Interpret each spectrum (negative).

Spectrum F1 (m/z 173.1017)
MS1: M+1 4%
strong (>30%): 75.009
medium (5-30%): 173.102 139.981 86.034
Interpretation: Likely formula C8H15NO3 ([M-H]-, ion C8H14NO3-). What was isolated is the M+1 isotope of that ion. Confidence 0.90. RT = 3562 s CE 37.

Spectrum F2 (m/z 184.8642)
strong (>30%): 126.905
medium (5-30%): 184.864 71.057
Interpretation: Likely inorganic or metal-containing ion. Confidence 0.65. RT = 3564 s CE 37.

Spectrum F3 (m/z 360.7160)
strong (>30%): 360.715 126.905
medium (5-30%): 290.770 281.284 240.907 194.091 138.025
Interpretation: Likely inorganic or metal-containing ion. Confidence 0.65. RT = 3564 s CE 37.

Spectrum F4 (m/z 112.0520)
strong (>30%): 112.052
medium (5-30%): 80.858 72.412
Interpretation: Ion formula probably C4H6N3O-. This scan alone may not settle the call. RT = 3566 s CE 37.

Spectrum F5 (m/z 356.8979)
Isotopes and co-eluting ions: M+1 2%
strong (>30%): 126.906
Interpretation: Likely inorganic or metal-containing ion. Confidence 0.65. RT = 3567 s CE 37.

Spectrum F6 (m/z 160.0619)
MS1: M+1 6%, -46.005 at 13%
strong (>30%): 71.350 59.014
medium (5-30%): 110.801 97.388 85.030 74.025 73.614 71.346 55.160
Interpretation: Ion formula C6H10NO4-; adduct and structure open. Confidence 1.00. RT = 3567 s CE 37.
Assigned peaks: 59.014: C2H3O2-; 74.025: C2H4NO2- loss of C4H6O2; 85.030: C4H5O2- loss of C2H5NO2

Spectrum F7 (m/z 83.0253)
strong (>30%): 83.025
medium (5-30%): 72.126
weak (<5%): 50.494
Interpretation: Ion formula probably C3H3N2O-. This scan alone may not settle the call. RT = 3567 s CE 37.

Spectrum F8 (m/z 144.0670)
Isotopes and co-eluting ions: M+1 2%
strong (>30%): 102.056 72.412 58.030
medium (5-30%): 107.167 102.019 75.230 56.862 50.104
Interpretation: Tentatively 4-acetamidobutanoate, CC(=O)NCCCC(=O)O or a related isomer (C6H11NO3, [M-H]-). Confidence 0.53. RT = 3568 s CE 37.
Candidates for C6H11NO3 [M-H]-, with the chance of each: 43% 4-acetamidobutanoate, CC(=O)NCCCC(=O)O; 19% 2-acetamidobutanoic acid, CCC(NC(C)=O)C(=O)O; 38% other
Assigned peaks: 58.030: C2H4NO- loss of C4H6O2; 102.019: C3H4NO3- loss of C3H6; 102.056: C4H8NO2- loss of C2H2O

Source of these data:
Sample origin: Mus musculus
MS platform: Thermo Q Exactive Plus Orbitrap
Time: 60 min after glutamine
Genotype: wild type
Treatment: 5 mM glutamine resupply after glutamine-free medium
Material: primary hepatocytes
Run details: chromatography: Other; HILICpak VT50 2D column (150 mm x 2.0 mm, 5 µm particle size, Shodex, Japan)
Project: GLS2KO vs WT mouse hepatocytes
Repository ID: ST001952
